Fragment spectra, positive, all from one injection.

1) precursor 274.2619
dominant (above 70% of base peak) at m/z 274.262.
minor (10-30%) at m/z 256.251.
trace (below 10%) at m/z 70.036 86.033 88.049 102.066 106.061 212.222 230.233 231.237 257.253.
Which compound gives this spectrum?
Mass differences fit H2O to 256.251. RT 252 s.

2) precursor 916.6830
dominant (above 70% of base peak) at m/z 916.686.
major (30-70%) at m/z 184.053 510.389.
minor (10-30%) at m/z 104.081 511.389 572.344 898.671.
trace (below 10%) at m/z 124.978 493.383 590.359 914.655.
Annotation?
Mass differences fit H2O to 898.671. RT 360 s.

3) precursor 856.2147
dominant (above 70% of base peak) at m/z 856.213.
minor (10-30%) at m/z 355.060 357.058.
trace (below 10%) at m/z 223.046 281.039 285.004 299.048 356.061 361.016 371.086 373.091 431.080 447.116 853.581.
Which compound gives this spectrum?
Ion formula probably C42H40NaO18+. What was isolated is the M+1 isotope of that ion. Estimated probability 0.80. RT 460 s.

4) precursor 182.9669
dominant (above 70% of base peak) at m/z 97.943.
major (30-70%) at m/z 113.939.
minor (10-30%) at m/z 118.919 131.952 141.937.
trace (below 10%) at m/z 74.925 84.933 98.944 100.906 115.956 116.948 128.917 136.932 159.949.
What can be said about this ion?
Likely inorganic or metal-containing ion. Estimated probability 0.80. RT 576 s.

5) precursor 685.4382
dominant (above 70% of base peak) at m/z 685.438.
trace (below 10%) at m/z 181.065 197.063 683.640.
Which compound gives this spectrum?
Ion formula probably C42H63NaO4P+. Another ion of the same compound would help confirm this. RT 505 s.

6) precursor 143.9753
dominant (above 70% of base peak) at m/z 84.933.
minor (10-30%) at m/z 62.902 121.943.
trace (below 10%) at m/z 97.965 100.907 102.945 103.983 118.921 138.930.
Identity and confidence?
Likely inorganic or metal-containing ion. Estimated probability 0.80. RT 568 s.

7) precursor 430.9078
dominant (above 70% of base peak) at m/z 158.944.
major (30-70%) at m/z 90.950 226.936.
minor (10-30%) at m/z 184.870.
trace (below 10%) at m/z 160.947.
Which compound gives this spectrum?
Likely inorganic or metal-containing ion. Estimated probability 0.80. RT 554 s.

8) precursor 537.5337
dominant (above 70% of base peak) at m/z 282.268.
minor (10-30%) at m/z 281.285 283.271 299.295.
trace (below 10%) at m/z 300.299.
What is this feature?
Candidate ion formulas, none certain: C34H69N2O2+ (63% of fragment height). RT 523 s.

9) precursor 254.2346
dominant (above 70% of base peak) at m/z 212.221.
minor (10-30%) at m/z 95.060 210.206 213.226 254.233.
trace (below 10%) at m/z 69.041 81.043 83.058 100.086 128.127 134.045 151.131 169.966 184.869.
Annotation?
Not annotated. RT 555 s.

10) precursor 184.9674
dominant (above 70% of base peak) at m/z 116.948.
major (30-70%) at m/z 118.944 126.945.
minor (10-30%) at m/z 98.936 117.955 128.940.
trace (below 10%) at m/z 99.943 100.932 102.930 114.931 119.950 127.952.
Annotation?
Likely inorganic or metal-containing ion. Estimated probability 0.80. RT 560 s.

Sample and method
Acquired on: impact HD
Run type: blank
Title: Mount Pisgah Mushrooms 2019 Samples
Tags: Mushrooms, Mount Pisgah
MassIVE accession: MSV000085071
